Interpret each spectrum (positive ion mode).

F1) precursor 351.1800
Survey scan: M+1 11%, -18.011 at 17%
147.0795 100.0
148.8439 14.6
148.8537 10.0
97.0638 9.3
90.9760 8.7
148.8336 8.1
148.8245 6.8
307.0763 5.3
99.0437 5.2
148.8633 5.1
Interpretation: Ion formula C19H27O6+; adduct and structure open. A better scan would help confirm this. (p = 0.97). Retention time: 247 s. Energy setting: 27.
Annotated peaks: 97.0638 C6H9O+; 99.0437 C5H7O2+; 147.0795 C10H11O+

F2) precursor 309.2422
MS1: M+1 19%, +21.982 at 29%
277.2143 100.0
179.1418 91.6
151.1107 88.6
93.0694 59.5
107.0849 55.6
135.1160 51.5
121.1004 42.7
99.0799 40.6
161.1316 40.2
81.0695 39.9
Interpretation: Probably FA 18:3;O methyl ester, C19H32O3, as [M+H]+. (p = 0.74). Retention time: 248 s. Energy setting: 27.
Annotated peaks: 81.0695 C6H9+; 93.0694 C7H9+; 99.0799 C6H11O+; 107.0849 C8H11+; 121.1004 C9H13+ (C10H20O3 lost); 135.1160 C10H15+ (C9H18O3 lost); 151.1107 C10H15O+ (C9H18O2 lost); 161.1316 C12H17+ (C7H16O3 lost); 179.1418 C12H19O+ (C7H14O2 lost); 277.2143 C18H29O2+ (CH4O lost)

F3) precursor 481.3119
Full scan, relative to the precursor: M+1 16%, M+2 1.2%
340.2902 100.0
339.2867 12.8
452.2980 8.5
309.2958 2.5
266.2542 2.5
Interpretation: Ion formula C23H47NO7P+; adduct and structure open. The selected precursor is its M+1 isotope peak. Retention time: 248 s. Energy setting: 27.

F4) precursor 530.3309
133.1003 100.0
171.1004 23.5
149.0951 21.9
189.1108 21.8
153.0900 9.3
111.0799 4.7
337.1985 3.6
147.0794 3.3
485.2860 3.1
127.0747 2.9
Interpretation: By mass alone: 171.1004 C9H15O3+, 149.0951 C10H13O+, 133.1003 C10H13+. Tentative formulas, best first: C27H48NO9+ (94% of fragment height). The spectrum may be mixed. Retention time: 248 s. Energy setting: 27.

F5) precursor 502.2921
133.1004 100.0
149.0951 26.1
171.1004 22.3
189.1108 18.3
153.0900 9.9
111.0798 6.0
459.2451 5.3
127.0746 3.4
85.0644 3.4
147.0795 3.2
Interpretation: C23H46NNaO7P+; most likely C23H46NO7P as [M+Na]+. No structure assigned. Likely class: Glycerophospholipids. A better scan would help confirm this. (p = 0.90) The spectrum may be mixed. Retention time: 248 s. Energy setting: 27.
Annotated peaks: 111.0798 C7H11O+; 133.1004 C10H13+; 149.0951 C10H13O+; 153.0900 C9H13O2+; 171.1004 C9H15O3+; 189.1108 C9H17O4+; 459.2451 C21H41NaO7P+ (C2H5N lost)

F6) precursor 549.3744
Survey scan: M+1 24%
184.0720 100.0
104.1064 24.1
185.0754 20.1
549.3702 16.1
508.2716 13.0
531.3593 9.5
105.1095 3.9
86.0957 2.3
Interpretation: Tentatively the lipid LPC 20:2 (C28H54NO7P, [M+H]+). The selected precursor is its M+1 isotope peak. (p = 0.62). Retention time: 249 s. Energy setting: 27.

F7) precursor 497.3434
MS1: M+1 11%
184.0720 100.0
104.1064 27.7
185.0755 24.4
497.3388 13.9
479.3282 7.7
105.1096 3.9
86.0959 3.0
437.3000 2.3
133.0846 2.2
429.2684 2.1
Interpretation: Ion formula C24H51NO7P+; adduct and structure open. Likely class: Glycerophospholipids. The selected precursor is its M+1 isotope peak. (p = 0.97). Retention time: 249 s. Energy setting: 27.

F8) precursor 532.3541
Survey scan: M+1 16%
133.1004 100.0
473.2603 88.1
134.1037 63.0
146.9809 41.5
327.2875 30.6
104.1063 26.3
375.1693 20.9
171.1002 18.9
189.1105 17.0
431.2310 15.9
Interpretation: Tentative composition C31H48NO6+. The selected precursor is its M+2 isotope peak. Retention time: 249 s. Energy setting: 27.

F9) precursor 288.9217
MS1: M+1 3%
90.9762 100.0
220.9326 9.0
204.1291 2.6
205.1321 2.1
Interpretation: Likely inorganic or metal-containing ion. (p = 0.65). Retention time: 249 s. Energy setting: 27.

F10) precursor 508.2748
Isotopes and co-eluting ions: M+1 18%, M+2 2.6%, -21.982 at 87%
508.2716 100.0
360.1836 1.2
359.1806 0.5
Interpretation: Tentatively CCCc1ccc(C2OC(C(O)CO)C3OC(c4ccc(CCC)cc4)OC(CCC)C3O2)cc1 (C29H40O6, [M+Na]+). The selected precursor is its M+1 isotope peak. (p = 0.51). Retention time: 249 s. Energy setting: 27.

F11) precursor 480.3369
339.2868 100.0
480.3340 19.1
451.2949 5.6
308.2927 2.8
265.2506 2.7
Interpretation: No annotation. The spectrum may be mixed. Retention time: 250 s. Energy setting: 27.

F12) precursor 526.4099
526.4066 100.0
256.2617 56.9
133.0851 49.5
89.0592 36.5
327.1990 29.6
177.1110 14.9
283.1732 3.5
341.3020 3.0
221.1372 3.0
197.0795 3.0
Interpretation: Tentative composition C30H56NO6+. The call may need more than this one scan. (p = 0.71) The spectrum may be mixed. Retention time: 250 s. Energy setting: 27.
Annotated peaks: 197.0795 C10H13O4+; 256.2617 C16H34NO+; 341.3020 C21H41O3+ (C9H15NO3 lost); 526.4066 C30H56NO6+ precursor

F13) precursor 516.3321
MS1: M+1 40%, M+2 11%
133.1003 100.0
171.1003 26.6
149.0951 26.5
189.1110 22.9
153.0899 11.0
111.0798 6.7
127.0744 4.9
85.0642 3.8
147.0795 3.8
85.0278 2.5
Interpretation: Tentative formulas, best first: C30H46NO6+ (88% of fragment height). Under C30H46NO6+: peaks explained: 189.1110 C9H17O4+, 171.1003 C9H15O3+, 153.0899 C9H13O2+, 149.0951 C10H13O+, 133.1003 C10H13+, 127.0744 C7H11O2+, 111.0798 C7H11O+. Retention time: 250 s. Energy setting: 27.

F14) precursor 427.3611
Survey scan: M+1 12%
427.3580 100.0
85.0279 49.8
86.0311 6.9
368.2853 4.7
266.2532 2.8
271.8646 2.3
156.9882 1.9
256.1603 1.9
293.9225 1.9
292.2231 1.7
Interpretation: Ion formula C25H48NO4+; adduct and structure open. Likely class: Fatty Acyls. The selected precursor is its M+1 isotope peak. (p = 0.98). Retention time: 251 s. Energy setting: 27.

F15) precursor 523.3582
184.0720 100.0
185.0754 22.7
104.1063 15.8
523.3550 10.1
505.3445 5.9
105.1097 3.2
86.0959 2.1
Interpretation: Ion formula C26H53NO7P+; adduct and structure open. Likely class: Glycerophospholipids. The selected precursor is its M+1 isotope peak. (p = 0.98) The spectrum may be mixed. Retention time: 251 s. Energy setting: 27.

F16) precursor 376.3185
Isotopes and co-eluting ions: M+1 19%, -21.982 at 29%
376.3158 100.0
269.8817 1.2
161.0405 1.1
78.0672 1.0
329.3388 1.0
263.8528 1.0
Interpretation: Ion formula C22H43NNaO2+; adduct and structure open. Another ion of the same compound would help confirm this. Retention time: 252 s. Energy setting: 27.

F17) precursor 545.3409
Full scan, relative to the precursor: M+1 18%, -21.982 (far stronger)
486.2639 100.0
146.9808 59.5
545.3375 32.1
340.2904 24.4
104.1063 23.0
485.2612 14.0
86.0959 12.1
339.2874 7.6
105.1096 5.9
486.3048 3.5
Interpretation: Ion formula C26H52NNaO7P+; adduct and structure open. The selected precursor is its M+1 isotope peak. Retention time: 252 s. Energy setting: 27.

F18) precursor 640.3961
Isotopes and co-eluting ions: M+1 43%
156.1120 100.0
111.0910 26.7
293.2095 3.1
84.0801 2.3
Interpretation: By mass alone: 156.1120 C7H14N3O+, 111.0910 C6H11N2+. Tentative formulas, best first: C36H54N3O7+ (74% of fragment height). Retention time: 252 s. Energy setting: 27.

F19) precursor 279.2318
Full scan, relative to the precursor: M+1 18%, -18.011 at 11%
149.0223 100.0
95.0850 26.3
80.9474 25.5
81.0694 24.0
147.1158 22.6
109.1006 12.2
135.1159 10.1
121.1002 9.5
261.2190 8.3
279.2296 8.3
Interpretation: Ion formula C18H31O2+; adduct and structure open. Much of the strong signal is not assigned to this ion. Retention time: 252 s. Energy setting: 27.

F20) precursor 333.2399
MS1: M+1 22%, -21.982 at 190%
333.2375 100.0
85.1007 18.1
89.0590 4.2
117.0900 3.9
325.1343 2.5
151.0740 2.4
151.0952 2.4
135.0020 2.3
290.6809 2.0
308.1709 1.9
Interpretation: C19H34NaO3+; most likely C19H34O3 as [M+Na]+. No structure assigned. Likely class: Fatty Acyls. Another ion of the same compound would help confirm this. (p = 0.73). Retention time: 252 s. Energy setting: 27.
Annotated peaks: 85.1007 C6H13+; 117.0900 C6H13O2+; 151.0740 C9H11O2+ (C10H23NaO lost); 333.2375 C19H34NaO3+ precursor

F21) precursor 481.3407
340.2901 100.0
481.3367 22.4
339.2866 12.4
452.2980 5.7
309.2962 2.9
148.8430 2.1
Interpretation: Tentative composition C23H50N2O6P+. Another ion of the same compound would help confirm this. The spectrum may be mixed. Retention time: 252 s. Energy setting: 27.

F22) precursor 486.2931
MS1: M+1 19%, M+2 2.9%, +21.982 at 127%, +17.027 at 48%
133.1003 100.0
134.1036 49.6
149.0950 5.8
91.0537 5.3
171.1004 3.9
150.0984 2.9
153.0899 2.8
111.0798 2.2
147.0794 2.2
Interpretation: Tentatively CCCc1ccc(C2OC(C(O)CO)C3OC(c4ccc(CCC)cc4)OC(CCC)C3O2)cc1 (C29H40O6, [M+H]+). Likely class: Benzene and substituted derivatives. The selected precursor is its M+1 isotope peak. (p = 0.69). Retention time: 253 s. Energy setting: 27.

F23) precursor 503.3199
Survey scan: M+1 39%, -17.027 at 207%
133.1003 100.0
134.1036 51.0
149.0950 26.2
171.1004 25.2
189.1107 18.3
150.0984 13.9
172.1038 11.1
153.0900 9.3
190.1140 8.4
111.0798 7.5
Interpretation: [M+NH4]+ of C29H40O6, probably CCCc1ccc(C2OC(C(O)CO)C3OC(c4ccc(CCC)cc4)OC(CCC)C3O2)cc1. Likely class: Benzene and substituted derivatives. The selected precursor is its M+1 isotope peak. (p = 0.75). Retention time: 253 s. Energy setting: 27.

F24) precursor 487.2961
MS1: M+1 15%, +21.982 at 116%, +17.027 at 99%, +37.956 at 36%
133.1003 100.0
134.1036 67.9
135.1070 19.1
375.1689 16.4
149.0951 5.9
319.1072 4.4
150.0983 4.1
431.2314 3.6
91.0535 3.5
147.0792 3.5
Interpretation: Tentative composition C29H41O6+. The selected precursor is its M+2 isotope peak. Retention time: 254 s. Energy setting: 27.

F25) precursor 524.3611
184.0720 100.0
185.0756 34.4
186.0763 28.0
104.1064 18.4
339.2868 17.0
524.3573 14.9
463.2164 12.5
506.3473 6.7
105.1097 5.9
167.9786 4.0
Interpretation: Tentative composition C26H53NO7P+. Likely class: Glycerophospholipids. The selected precursor is its M+2 isotope peak. (p = 0.87) The spectrum may be mixed. Retention time: 254 s. Energy setting: 27.

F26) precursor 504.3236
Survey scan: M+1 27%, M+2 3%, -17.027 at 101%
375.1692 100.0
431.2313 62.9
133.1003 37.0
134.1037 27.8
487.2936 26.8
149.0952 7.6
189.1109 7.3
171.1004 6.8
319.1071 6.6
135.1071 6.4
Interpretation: Tentative composition C29H44NO6+. The selected precursor is its M+2 isotope peak. Retention time: 254 s. Energy setting: 27.

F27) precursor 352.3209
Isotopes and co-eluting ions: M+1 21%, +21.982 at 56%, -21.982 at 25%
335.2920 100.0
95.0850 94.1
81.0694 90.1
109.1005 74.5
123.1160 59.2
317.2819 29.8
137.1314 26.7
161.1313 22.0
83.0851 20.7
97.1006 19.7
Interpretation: Tentatively the lipid FA 22:3 (C22H38O2, [M+NH4]+). (p = 0.54). Retention time: 254 s. Energy setting: 27.
Annotated peaks: 81.0694 C6H9+; 83.0851 C6H11+; 95.0850 C7H11+; 97.1006 C7H13+; 109.1005 C8H13+; 123.1160 C9H15+; 137.1314 C10H17+; 161.1313 C12H17+ (C10H25NO2 lost); 317.2819 C22H37O+ (H2O + NH3 lost); 335.2920 C22H39O2+ (NH3 lost)

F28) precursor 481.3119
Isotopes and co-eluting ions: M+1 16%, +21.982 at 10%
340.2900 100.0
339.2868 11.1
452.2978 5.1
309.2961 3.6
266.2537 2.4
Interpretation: Ion formula C23H47NO7P+; adduct and structure open. The selected precursor is its M+1 isotope peak. Retention time: 255 s. Energy setting: 27.

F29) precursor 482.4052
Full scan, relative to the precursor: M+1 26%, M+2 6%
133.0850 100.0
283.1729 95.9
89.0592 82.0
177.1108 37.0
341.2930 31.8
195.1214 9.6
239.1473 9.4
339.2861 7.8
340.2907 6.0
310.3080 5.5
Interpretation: C25H56NO7+; most likely C25H52O7 as [M+NH4]+. No structure assigned. Likely class: Organooxygen compounds. (p = 0.87). Retention time: 255 s. Energy setting: 27.
Ranked candidates for C25H52O7 [M+NH4]+: CCCCCCCCCCCCCOCCOCCOCCOCCOCCOCCO: 0.27; CCCCCCCCCCCC(C)OCCOCCOCCOCCOCCOCCO (in silico): 0.08; something else: 0.65
Annotated peaks: 195.1214 C8H19O5+; 239.1473 C10H23O6+; 283.1729 C12H27O7+ (C13H29N lost)

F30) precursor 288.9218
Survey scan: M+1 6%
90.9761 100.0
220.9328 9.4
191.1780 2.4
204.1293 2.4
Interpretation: Likely inorganic or metal-containing ion. (p = 0.65). Retention time: 256 s. Energy setting: 27.

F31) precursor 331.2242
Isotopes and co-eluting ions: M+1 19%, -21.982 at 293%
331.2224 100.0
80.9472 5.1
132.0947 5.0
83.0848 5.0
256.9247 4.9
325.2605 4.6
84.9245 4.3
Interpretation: Ion formula C19H32NaO3+; adduct and structure open. Another ion of the same compound would help confirm this. Retention time: 256 s. Energy setting: 27.

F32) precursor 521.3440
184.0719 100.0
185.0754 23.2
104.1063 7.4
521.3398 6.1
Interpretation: Probably LPC 18:2, C26H50NO7P, as [M+H]+. The selected precursor is its M+1 isotope peak. (p = 0.78). Retention time: 256 s. Energy setting: 27.

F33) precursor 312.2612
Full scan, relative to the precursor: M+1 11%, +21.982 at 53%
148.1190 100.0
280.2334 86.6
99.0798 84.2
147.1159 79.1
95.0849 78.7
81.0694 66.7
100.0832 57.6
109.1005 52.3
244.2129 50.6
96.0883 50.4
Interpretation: Ion formula C19H35O3+; adduct and structure open. The selected precursor is its M+1 isotope peak. Retention time: 256 s. Energy setting: 27.

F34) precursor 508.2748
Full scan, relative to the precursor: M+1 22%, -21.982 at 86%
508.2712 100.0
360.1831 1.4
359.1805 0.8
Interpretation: Tentatively CCCc1ccc(C2OC(C(O)CO)C3OC(c4ccc(CCC)cc4)OC(CCC)C3O2)cc1 (C29H40O6, [M+Na]+). The selected precursor is its M+1 isotope peak. (p = 0.51). Retention time: 257 s. Energy setting: 27.

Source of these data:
Source: Helicoverpa armigera
MS platform: Thermo Fusion Tribrid Orbitrap
Material: whole larvae
Time: early response (0.5-6 h)
Method: positive mode
Medium: artificial diet
Treatment: artificial diet (control)
Sample: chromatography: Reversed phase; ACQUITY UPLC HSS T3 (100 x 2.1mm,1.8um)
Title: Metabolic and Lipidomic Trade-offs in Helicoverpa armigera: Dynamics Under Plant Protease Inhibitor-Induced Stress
